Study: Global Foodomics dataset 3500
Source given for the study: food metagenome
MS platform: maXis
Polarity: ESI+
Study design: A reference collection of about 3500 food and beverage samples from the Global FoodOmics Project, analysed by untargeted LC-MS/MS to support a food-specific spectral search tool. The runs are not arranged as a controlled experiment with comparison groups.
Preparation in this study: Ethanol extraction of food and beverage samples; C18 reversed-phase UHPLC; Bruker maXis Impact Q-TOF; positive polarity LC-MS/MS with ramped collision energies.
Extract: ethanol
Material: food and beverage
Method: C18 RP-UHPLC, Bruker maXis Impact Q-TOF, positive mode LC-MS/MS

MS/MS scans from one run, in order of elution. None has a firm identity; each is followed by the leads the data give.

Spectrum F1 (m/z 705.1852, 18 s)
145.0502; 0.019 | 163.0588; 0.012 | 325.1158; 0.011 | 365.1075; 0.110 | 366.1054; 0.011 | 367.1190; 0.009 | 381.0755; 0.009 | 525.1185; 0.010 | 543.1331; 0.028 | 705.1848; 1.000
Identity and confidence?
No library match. No confident formula. Neutral losses: C6H10O5 to 543.1331.

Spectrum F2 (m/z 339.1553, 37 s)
110.0707; 0.103 | 116.0716; 0.094 "C5H10NO2+" | 120.0814; 0.197 "C8H10N+" | 132.0789; 0.112 | 140.0686; 0.220 | 160.0763; 1.000 "C10H10NO+" | 161.0765; 0.117 | 177.1015; 0.287 | 255.1150; 0.126 | 339.1562; 0.180 "precursor"
Annotation?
Ion C16H23N2O6+, likely [M+H]+ of C16H22N2O6; structure open. Class: Indoles and derivatives. A better scan would help confirm this. Confidence 0.89.
Ranked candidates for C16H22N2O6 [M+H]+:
- Desoxyfructo-serotonin, O=C(CNCCc1c[nH]c2ccc(O)cc12)C(O)C(O)C(O)CO (0.09)
- O=C(NCCc1c[nH]c2ccc(O)cc12)C(O)CC(O)C(O)CO (in silico) (0.04)
- something else (0.87)

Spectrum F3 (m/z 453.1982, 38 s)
116.0710; 0.540 "C5H10NO2+" | 127.0396; 0.106 "C6H7O3+" | 139.0406; 0.291 | 147.0446; 0.675 "C9H7O2+" | 166.0858; 0.105 "C9H12NO2+" | 181.0991; 0.174 | 209.0945; 0.221 "C13H11N3+•" | 227.1023; 1.000 "C10H15N2O4+" | 276.1407; 0.141 | 437.2044; 0.110
What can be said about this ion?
Best ion formula, uncertain: C20H29N4O8+. Confidence 0.81.

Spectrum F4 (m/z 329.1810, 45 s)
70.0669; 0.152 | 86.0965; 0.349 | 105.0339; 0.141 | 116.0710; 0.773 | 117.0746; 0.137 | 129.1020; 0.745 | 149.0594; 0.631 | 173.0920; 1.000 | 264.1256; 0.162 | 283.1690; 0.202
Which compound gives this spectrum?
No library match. No confident formula. Low-mass fragments fit 173.0920 C7H13N2O3+, 116.0710 C5H10NO2+, 86.0965 C5H12N+.

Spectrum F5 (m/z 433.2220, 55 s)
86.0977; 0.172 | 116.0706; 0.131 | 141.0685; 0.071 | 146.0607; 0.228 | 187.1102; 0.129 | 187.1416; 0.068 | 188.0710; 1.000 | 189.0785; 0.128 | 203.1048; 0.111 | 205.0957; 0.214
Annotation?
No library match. No confident formula. Low-mass fragments fit 116.0706 C5H10NO2+.

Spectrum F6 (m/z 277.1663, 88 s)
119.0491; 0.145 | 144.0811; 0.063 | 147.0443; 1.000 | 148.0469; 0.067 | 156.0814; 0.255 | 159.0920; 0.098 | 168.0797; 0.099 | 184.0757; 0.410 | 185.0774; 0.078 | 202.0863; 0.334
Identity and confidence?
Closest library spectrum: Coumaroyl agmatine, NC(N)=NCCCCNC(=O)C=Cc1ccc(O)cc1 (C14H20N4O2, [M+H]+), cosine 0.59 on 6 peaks; too weak to name it. Ranked ion formulas (unconfirmed): C14H21N4O2+ (69% of fragment height). Low-mass fragments fit 159.0920 C10H11N2+, 156.0814 C11H10N+, 144.0811 C10H10N+.

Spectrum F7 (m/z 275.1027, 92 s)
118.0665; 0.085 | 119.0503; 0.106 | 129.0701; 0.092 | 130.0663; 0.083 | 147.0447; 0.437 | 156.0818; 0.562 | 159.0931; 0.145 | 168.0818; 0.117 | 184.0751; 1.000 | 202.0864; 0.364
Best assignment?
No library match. No confident formula. Low-mass fragments fit 168.0818 C12H10N+, 156.0818 C11H10N+, 129.0701 C10H9+.

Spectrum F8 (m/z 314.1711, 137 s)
105.0343; 0.285 "C7H5O+" | 131.0037; 0.075 | 134.0944; 0.081 | 149.0111; 0.236 | 149.0602; 1.000 "C9H9O2+" | 150.0634; 0.114 | 154.0875; 0.129 "C8H12NO2+" | 167.0254; 0.103 | 197.1290; 0.141 "C10H17N2O2+" | 212.0941; 0.076
Which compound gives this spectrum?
Best ion formula, uncertain: C14H24N3O5+. This spectrum alone may not be enough to confirm it. Confidence 0.77.
Ranked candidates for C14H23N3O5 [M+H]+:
- Thr-Pro-Pro, CC(O)C(N)C(=O)N1CCCC1C(=O)N1CCCC1C(=O)O (0.52)
- something else (0.48)

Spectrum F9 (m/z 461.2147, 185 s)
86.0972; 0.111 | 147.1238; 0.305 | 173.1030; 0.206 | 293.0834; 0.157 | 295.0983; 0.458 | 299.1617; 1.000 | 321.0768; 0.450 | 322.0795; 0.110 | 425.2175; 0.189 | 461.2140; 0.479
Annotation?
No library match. No confident formula. Neutral losses: C6H10O5 to 299.1617. Low-mass fragments fit 173.1030 C6H13N4O2+, 147.1238 C5H15N4O+, 86.0972 C5H12N+.

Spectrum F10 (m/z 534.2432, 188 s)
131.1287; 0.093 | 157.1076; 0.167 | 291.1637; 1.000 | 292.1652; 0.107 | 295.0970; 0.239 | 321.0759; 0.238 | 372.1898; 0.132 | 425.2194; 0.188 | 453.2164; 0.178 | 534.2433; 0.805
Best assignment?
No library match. No confident formula. Neutral losses: C6H10O5 to 372.1898. Low-mass fragments fit 131.1287 C5H15N4+.

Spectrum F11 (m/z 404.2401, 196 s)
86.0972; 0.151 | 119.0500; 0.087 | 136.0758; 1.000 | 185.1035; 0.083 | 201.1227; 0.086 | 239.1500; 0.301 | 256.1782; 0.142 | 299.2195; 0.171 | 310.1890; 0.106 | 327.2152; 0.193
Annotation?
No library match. No confident formula. Low-mass fragments fit 136.0758 C8H10NO+, 86.0972 C5H12N+.

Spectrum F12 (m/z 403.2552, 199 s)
86.0973; 0.523 "C5H12N+" | 120.0807; 0.145 "C8H10N+" | 142.1234; 0.261 "C8H16NO+" | 143.1192; 0.177 "C7H15N2O+" | 152.1076; 0.134 "C9H14NO+" | 187.1448; 1.000 "C9H19N2O2+" | 188.1471; 0.118 | 189.1233; 0.235 "C8H17N2O3+" | 197.1282; 0.253 "C10H17N2O2+" | 215.1393; 0.303 "C10H19N2O3+"
Annotation?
Ion C18H35N4O6+, likely [M+H]+ of C18H34N4O6; structure open. Confidence 0.79.

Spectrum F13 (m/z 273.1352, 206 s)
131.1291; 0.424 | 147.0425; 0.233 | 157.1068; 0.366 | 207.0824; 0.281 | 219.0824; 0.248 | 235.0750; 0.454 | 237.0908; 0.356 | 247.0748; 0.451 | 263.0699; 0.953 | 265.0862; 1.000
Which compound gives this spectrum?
Reads as metal adduct ion. Confidence 0.51.

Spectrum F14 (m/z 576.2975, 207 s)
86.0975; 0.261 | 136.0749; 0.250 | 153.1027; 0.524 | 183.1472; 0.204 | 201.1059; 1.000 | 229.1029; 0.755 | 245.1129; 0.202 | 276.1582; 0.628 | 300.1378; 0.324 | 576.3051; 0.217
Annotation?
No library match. No confident formula. Low-mass fragments fit 153.1027 C8H13N2O+.

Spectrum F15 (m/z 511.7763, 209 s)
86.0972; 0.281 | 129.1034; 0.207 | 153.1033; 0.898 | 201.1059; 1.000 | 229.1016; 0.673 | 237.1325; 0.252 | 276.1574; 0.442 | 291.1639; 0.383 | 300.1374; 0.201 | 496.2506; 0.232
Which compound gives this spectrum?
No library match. No confident formula. Low-mass fragments fit 153.1033 C8H13N2O+, 86.0972 C5H12N+.

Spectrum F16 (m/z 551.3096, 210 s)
157.1080; 0.125 "C6H13N4O+" | 265.0865; 0.630 "C17H13O3+" | 291.0667; 0.262 | 291.1649; 0.142 | 404.1633; 0.109 "C23H22N3O4+" | 421.1889; 0.173 "C23H25N4O4+" | 509.2867; 0.466 "C27H37N6O4+" | 534.2823; 0.491 "C28H36N7O4+" | 535.2844; 0.179 | 551.3096; 1.000 "precursor"
Best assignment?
[M+H]+ of C28H38N8O4; best candidate, uncertain: Hordatine A, NC(N)=NCCCCNC(=O)C=Cc1ccc2c(c1)C(C(=O)NCCCCN=C(N)N)C(c1ccc(O)cc1)O2. Confidence 0.64.
Ranked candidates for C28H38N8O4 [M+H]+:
- Hordatine A, NC(N)=NCCCCNC(=O)C=Cc1ccc2c(c1)C(C(=O)NCCCCN=C(N)N)C(c1ccc(O)cc1)O2 (0.64)
- NNC=NCCCCNC(=O)C=Cc1ccc2c(c1)C(C(=O)NCCCCN=CNN)C(c1ccc(O)cc1)O2 (0.04)
- something else (0.32)

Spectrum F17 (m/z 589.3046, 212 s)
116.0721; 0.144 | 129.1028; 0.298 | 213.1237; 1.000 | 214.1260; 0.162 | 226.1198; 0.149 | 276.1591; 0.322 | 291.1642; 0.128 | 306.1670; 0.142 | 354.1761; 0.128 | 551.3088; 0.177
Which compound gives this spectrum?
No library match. No confident formula. Low-mass fragments fit 129.1028 C6H13N2O+.

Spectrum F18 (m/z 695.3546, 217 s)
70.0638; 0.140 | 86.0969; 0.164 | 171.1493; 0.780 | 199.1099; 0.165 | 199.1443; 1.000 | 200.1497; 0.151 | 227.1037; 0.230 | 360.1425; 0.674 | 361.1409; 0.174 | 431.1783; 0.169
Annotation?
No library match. No confident formula. Low-mass fragments fit 86.0969 C5H12N+.

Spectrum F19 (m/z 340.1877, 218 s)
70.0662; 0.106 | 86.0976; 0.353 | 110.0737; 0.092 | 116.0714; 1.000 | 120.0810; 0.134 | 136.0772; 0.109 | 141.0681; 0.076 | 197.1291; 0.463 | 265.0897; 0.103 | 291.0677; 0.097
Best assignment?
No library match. No confident formula. Low-mass fragments fit 120.0810 C8H10N+, 116.0714 C5H10NO2+.

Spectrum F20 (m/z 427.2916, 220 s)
86.0969; 0.509 "C5H12N+" | 169.1327; 0.543 | 171.1500; 0.662 "C9H19N2O+" | 173.1283; 0.603 "C8H17N2O2+" | 185.0927; 0.895 "C8H13N2O3+" | 185.1654; 1.000 "C10H21N2O+" | 199.1439; 0.542 "C10H19N2O2+" | 213.1598; 0.680 "C11H21N2O2+" | 247.0858; 0.857 | 265.0981; 0.720
Which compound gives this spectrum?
Ion C21H39N4O5+, likely [M+H]+ of C21H38N4O5; structure open. Confidence 0.75.

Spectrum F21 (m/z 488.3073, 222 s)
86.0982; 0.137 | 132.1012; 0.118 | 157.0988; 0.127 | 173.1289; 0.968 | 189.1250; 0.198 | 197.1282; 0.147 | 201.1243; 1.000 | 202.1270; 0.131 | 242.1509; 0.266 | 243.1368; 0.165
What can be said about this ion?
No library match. No confident formula. Low-mass fragments fit 173.1289 C8H17N2O2+.

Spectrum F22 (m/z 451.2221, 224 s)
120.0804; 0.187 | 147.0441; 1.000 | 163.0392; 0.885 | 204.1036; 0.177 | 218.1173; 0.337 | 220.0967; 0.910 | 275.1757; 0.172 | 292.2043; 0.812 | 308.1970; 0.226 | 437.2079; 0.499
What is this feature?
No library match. No confident formula. Low-mass fragments fit 120.0804 C8H10N+.

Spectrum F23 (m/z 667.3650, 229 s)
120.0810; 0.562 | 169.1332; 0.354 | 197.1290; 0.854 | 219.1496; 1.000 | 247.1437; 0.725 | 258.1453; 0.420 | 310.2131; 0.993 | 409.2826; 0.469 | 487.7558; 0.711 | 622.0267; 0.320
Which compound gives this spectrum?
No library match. No confident formula. Low-mass fragments fit 120.0810 C8H10N+.

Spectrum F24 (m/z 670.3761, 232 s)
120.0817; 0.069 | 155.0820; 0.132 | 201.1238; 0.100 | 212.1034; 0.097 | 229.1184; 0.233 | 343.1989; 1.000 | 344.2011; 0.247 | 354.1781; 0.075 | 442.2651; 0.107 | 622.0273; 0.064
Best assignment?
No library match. No confident formula. Low-mass fragments fit 155.0820 C7H11N2O2+, 120.0817 C8H10N+.

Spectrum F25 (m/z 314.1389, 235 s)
105.0339; 0.171 "C7H5O+" | 141.0691; 0.176 | 149.0596; 0.479 "C9H9O2+" | 168.0814; 0.567 "C12H10N+" | 169.0846; 0.100 | 186.0914; 1.000 "C12H12NO+" | 187.0945; 0.176 | 196.0771; 0.072 "C13H10NO+" | 214.0858; 0.378 "C13H12NO2+" | 314.1407; 0.119 "precursor"
Identity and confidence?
Best ion formula, uncertain: C18H20NO4+. Confidence 0.62.
Ranked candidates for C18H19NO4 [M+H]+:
- 2-(2-benzoyloxyethylamino)ethyl benzoate, O=C(OCCNCCOC(=O)c1ccccc1)c1ccccc1 (0.06)
- 2-[benzoyl(2-hydroxyethyl)amino]ethyl benzoate, O=C(OCCN(CCO)C(=O)c1ccccc1)c1ccccc1 (0.04)
- 2-(2-benzamidoethoxy)ethyl benzoate, O=C(NCCOCCOC(=O)c1ccccc1)c1ccccc1 (0.04)
- something else (0.86)

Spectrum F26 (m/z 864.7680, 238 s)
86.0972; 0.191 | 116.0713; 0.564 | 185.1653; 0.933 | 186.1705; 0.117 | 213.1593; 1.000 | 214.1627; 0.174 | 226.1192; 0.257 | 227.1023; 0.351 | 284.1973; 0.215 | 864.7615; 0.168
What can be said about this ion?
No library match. No confident formula. Low-mass fragments fit 116.0713 C5H10NO2+, 86.0972 C5H12N+.

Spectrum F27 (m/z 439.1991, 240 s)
86.0971; 0.220 "C5H12N+" | 98.0597; 0.202 "C5H8NO+" | 120.0797; 0.230 | 136.0746; 0.154 "C6H8N4+•" | 157.1077; 0.334 | 185.1645; 0.220 | 265.0866; 1.000 "C17H13O3+" | 283.0998; 0.224 "C20H13NO+•" | 291.0653; 0.352 "C18H11O4+" | 439.1970; 0.700 "precursor"
Annotation?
Tentatively NC(N)=NCCCCNC(=O)C1c2cc(C=CC(=O)O)ccc2OC1c1ccc(O)cc1 or a related isomer (C23H26N4O5, [M+H]+). Confidence 0.50.
Ranked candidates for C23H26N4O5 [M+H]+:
- NC(N)=NCCCCNC(=O)C1c2cc(C=CC(=O)O)ccc2OC1c1ccc(O)cc1 (0.38)
- NC(N)=NCCCCNC(=O)C=Cc1ccc2c(c1)C(C(=O)O)C(c1ccc(O)cc1)O2 (0.07)
- N=C(N)NCCCCNC(=O)C1C(=Cc2ccc(O)cc2)C(=O)OC1c1ccc(O)cc1 (in silico) (0.03)
- something else (0.52)

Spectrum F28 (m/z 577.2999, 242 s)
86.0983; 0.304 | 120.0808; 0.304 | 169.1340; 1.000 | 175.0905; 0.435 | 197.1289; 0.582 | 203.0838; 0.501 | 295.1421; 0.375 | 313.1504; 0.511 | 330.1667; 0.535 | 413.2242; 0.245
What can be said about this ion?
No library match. No confident formula. Low-mass fragments fit 169.1340 C9H17N2O+, 120.0808 C8H10N+.

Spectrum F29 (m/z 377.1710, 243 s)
72.0819; 0.068 "C4H10N+" | 114.0553; 0.106 "C5H8NO2+" | 116.0716; 0.132 "C5H10NO2+" | 120.0817; 0.442 "C8H10N+" | 177.0564; 0.080 | 188.1077; 0.067 "C12H14NO+" | 198.0940; 0.087 | 212.0920; 1.000 "C10H14NO4+" | 213.0972; 0.114 | 216.1014; 0.861
Annotation?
Best ion formula, uncertain: C19H25N2O6+. Confidence 0.51.

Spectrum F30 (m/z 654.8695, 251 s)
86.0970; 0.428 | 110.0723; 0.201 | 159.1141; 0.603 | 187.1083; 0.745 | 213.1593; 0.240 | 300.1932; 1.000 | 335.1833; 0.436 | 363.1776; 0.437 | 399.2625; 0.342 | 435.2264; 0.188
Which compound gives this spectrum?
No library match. No confident formula. Low-mass fragments fit 86.0970 C5H12N+.

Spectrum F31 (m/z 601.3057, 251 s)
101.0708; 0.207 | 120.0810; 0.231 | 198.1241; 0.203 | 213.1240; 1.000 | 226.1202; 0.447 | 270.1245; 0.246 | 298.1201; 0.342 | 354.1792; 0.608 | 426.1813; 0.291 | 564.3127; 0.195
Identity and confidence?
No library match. No confident formula. Low-mass fragments fit 120.0810 C8H10N+, 101.0708 C4H9N2O+.

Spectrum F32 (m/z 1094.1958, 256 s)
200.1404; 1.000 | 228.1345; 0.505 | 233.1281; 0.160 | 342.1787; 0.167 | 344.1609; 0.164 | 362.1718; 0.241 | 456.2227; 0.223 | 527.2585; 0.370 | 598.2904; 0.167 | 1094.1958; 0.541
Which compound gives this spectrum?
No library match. No confident formula.

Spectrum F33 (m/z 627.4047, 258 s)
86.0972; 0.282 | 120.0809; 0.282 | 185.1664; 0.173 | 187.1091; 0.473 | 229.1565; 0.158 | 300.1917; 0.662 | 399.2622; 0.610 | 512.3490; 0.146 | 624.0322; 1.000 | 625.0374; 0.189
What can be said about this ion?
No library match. No confident formula. Low-mass fragments fit 120.0809 C8H10N+, 86.0972 C5H12N+.

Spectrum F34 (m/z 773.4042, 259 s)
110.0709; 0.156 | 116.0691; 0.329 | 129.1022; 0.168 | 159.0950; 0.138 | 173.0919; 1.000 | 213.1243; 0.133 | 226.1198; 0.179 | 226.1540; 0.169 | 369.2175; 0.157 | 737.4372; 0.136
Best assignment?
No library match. No confident formula. Low-mass fragments fit 173.0919 C7H13N2O3+, 110.0709 C5H8N3+.
